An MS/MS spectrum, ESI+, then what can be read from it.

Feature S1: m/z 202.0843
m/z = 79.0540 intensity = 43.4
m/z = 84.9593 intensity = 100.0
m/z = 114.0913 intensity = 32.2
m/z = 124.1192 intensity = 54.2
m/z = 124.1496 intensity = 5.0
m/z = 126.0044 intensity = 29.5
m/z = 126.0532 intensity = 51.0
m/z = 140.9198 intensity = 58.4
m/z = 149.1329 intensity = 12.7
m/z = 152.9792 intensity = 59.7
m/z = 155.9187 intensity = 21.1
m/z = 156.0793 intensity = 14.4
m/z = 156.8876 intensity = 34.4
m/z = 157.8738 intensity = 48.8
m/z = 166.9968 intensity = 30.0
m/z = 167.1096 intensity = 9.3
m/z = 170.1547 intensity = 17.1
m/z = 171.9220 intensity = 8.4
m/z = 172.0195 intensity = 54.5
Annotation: Ion formula C10H13NNaO2+; adduct and structure open. This ion alone may not settle the call. Much of the strong signal is not assigned to this ion. Elutes at 620 s.

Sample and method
Acquired on: 6545 Q-TOF LC/MS
Run details: run type: blank
Title: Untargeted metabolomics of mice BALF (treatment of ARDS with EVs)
